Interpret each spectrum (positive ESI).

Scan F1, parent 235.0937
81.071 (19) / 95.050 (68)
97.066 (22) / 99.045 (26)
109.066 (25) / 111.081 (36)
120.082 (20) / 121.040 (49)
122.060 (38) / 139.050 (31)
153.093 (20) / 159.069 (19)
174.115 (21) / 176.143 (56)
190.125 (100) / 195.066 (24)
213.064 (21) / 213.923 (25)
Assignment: Low-mass fragments fit 111.081 C7H11O+, 99.045 C5H7O2+, 95.050 C6H7O+. Retention 86 s.

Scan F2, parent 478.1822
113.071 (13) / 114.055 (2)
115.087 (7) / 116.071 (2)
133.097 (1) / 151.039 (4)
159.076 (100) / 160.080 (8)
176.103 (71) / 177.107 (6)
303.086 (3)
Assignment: Low-mass fragments fit 159.076 C6H11N2O3+, 115.087 C5H11N2O+, 113.071 C5H9N2O+. Retention 88 s.

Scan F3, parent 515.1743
140.070 (2) / 189.054 (1)
193.052 (2) / 205.048 (1)
215.058 (1) / 220.070 (5) <C10H13NaO4+•>
221.077 (2) / 283.153 (1) <C15H23O5+>
317.084 (15) <C11H18NaO9+> / 318.089 (2)
383.133 (3) <C16H24NaO9+> / 485.170 (1)
515.174 (100) <precursor>
Assignment: Ion C21H32NaO13+, likely [M+Na]+ of C21H32O13; structure open. Class: Organooxygen compounds. Confidence 0.83. Retention 87 s.

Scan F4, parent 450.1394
85.030 (4) / 121.066 (3)
123.044 (31) <C7H7O2+> / 139.039 (12) <C7H7O3+>
147.046 (5) / 148.062 (4)
151.039 (52) <C8H7O3+> / 152.042 (5)
163.039 (5) <C9H7O3+> / 165.055 (6) <C9H9O3+>
181.050 (7) <C9H9O4+> / 193.050 (5) <C10H9O4+>
285.081 (3) / 289.070 (6) <C15H13O6+>
303.053 (4) / 303.086 (100) <C16H15O6+>
304.090 (19) / 383.132 (6) <C18H23O9+ loss of C3HNO>
Assignment: Tentative composition C21H24NO10+. Confidence 0.52. Retention 91 s.

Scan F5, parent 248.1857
81.071 (17) / 85.040 (28)
85.065 (73) <C5H9O+> / 95.050 (17)
99.044 (53) <C5H7O2+> / 107.086 (28) <C8H11+>
109.065 (22) <C7H9O+> / 111.082 (16)
121.102 (21) <C9H13+> / 125.097 (35)
135.082 (16) / 149.098 (24)
153.091 (24) <C9H13O2+ loss of C3H13NO2> / 167.107 (100) <C10H15O2+ loss of C2H11NO2>
168.112 (16) / 185.117 (38) <C10H17O3+ loss of C2H9NO>
195.101 (54) / 213.115 (18)
Assignment: Ion C12H26NO4+, likely [M+NH4]+ of C12H22O4; structure open. Confidence 0.83. Retention 86 s.

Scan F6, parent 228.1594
84.045 (10) <C4H6NO+> / 85.065 (8) <C5H9O+>
86.097 (42) <C5H12N+> / 95.086 (6) <C7H11+>
99.045 (5) <C5H7O2+> / 100.112 (30) <C6H14N+>
101.116 (5) / 109.065 (8) <C7H9O+>
116.071 (82) <C5H10NO2+> / 118.087 (8) <C5H12NO2+>
123.081 (100) / 124.084 (11)
125.061 (7) / 151.076 (6) <C9H11O2+ loss of C3H11NO>
165.091 (69) <C10H13O2+ loss of C2H9NO> / 166.095 (8)
183.114 (12) / 209.165 (7)
Assignment: Ion C12H22NO3+, likely [M+H]+ of C12H21NO3; structure open. Confidence 0.75. Retention 83 s.

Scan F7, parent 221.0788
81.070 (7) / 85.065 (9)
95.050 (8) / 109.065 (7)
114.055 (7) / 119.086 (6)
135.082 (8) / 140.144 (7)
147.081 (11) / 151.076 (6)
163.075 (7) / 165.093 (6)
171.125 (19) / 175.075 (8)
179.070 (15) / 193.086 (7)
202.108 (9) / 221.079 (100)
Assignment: Tentative composition C10H14NaO4+. This scan alone may not settle the call. Retention 86 s.

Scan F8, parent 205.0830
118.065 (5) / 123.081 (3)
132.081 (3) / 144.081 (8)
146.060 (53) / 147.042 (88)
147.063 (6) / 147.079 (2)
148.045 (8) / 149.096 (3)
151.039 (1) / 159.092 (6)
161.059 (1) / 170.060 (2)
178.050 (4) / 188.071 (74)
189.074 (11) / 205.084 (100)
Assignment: Tentative composition C10H14NaO3+. Retention 83 s.

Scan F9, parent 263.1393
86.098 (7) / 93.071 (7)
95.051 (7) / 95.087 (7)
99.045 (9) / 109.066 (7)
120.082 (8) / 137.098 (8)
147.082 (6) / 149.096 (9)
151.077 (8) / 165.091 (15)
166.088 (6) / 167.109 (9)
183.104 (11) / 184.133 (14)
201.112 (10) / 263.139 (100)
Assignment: Tentative composition C14H19N2O3+. Retention 86 s.

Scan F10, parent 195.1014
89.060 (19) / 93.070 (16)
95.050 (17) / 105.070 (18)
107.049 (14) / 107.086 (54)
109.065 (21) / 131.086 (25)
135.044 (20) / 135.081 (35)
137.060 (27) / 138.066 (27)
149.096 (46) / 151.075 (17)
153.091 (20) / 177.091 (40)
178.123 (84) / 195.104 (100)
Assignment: Mass differences fit H2O to 177.091, C2H2O to 153.091, CH2O2 to 149.096, CH2O2 + H2O to 131.086. Low-mass fragments fit 149.096 C10H13O+, 138.066 C6H8N3O+, 131.086 C10H11+, 109.065 C7H9O+, 107.086 C8H11+, 107.049 C7H7O+, 105.070 C8H9+, 95.050 C6H7O+, 93.070 C7H9+, 89.060 C4H9O2+. Retention 84 s.

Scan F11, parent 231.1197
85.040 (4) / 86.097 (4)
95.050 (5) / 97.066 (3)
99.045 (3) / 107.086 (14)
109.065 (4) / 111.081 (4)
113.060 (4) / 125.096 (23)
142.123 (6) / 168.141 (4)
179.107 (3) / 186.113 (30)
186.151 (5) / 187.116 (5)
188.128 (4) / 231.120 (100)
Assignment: Low-mass fragments fit 107.086 C8H11+. Retention 84 s.

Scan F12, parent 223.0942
93.070 (1) <C7H9+> / 95.050 (1) <C6H7O+>
99.045 (1) <C5H7O2+> / 107.086 (1) <C8H11+>
109.065 (1) <C7H9O+> / 111.081 (3) <C7H11O+>
113.060 (1) <C6H9O2+> / 119.086 (1) <C9H11+>
121.065 (1) <C8H9O+> / 121.101 (1) <C9H13+>
123.081 (2) / 149.096 (1) <C10H13O+ loss of H3NaO3>
165.091 (1) <C10H13O2+ loss of H3NaO2> / 177.091 (2)
205.084 (2) <C10H14NaO3+ loss of H2O> / 207.100 (2)
207.138 (2) / 223.094 (100) <precursor>
Assignment: Tentative composition C10H16NaO4+. Confidence 0.69. Retention 92 s.

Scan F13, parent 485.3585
81.070 (2) / 84.081 (5) <C5H10N+ tetrahydropyridinium (piperidine type)>
102.092 (100) <C5H12NO+> / 103.095 (5)
123.117 (9) <C9H15+> / 128.107 (6) <C7H14NO+>
184.170 (5) <C11H22NO+ (*C1CC(C)(C)N(CCO)C(C)(C)C1)> / 302.196 (14) <C15H28NO5+ (*OC(=O)CCC(=O)OC1CC(C)(C)N(CCO)C(C)(C)C1)>
303.199 (3) / 424.306 (1)
485.358 (65) <precursor>
Assignment: [M+H]+ of C26H48N2O6, probably CC1(C)CC(OC(=O)CCC(=O)OC2CC(C)(C)N(CCO)C(C)(C)C2)CC(C)(C)N1CCO. Class: Piperidines. Confidence 0.72. Retention 93 s.
Structure candidates for C26H48N2O6 [M+H]+, most likely first: CC1(C)CC(OC(=O)CCC(=O)OC2CC(C)(C)N(CCO)C(C)(C)C2)CC(C)(C)N1CCO 72%; CCON1C(C)(C)CC(OC(=O)CCC(=O)OC2CC(C)(C)N(OCC)C(C)(C)C2)CC1(C)C 4%; not listed 24%

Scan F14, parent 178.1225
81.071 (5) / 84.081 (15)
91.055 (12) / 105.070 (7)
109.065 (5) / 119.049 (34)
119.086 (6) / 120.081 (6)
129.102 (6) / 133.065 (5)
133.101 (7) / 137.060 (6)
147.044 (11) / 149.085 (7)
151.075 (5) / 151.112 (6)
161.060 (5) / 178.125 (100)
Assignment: Candidate ion formulas, none certain: C11H16NO+, score 0.69. If right, neutral C11H15NO, [M+H]+. Assuming C11H16NO+: peaks explained: 151.112 C10H15O+, 133.101 C10H13+, 133.065 C9H9O+, 120.081 C8H10N+, 119.086 C9H11+, 119.049 C8H7O+, 109.065 C7H9O+, 105.070 C8H9+, 91.055 C7H7+, 84.081 C5H10N+, 81.071 C6H9+. Mass differences fit HCN to 151.112, CH3NO to 133.101, C2H7N to 133.065, C3H9N to 119.049. Retention 87 s.

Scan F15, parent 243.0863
95.050 (47) <C6H7O+> / 99.045 (11) <C5H7O2+>
109.065 (24) <C7H9O+> / 123.044 (19) <C7H7O2+>
137.060 (17) <C8H9O2+> / 140.047 (58) <C7H8O3+•>
149.096 (18) / 153.091 (18) <C9H13O2+ loss of C2H2O4>
155.070 (100) <C8H11O3+ loss of C3H4O3> / 165.055 (22) <C9H9O3+ loss of C2H6O3>
179.070 (12) <C10H11O3+ loss of CH2O2 + H2O> / 181.049 (66) <C9H9O4+ loss of C2H6O2>
193.050 (29) <C10H9O4+ loss of CH6O2> / 195.065 (14) <C10H11O4+ loss of CH4O2>
207.065 (29) <C11H11O4+ loss of 2 H2O> / 207.138 (11)
225.076 (20) <C11H13O5+ loss of H2O> / 243.085 (23) <precursor>
Assignment: [M+H]+ of C11H14O6; best candidate, uncertain: 2,3-dihydroxy-1-(4-hydroxy-3,5-dimethoxyphenyl)propan-1-one, COc1cc(C(=O)C(O)CO)cc(OC)c1O. Confidence 0.60. Retention 85 s.
Structure candidates for C11H14O6 [M+H]+, most likely first: 2,3-dihydroxy-1-(4-hydroxy-3,5-dimethoxyphenyl)propan-1-one, COc1cc(C(=O)C(O)CO)cc(OC)c1O 60%; methyl 2-hydroxy-2-(4-hydroxy-3,5-dimethoxyphenyl)acetate, COC(=O)C(O)c1cc(OC)c(O)c(OC)c1 3%; not listed 37%

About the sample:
Listed for the study as a whole: Homo sapiens, environmental samples
Mass spectrometer: Orbitrap (Q-Exactive)
Preparation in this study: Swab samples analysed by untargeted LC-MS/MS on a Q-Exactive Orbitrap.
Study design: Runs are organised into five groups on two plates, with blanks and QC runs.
Sample metadata: material: swab
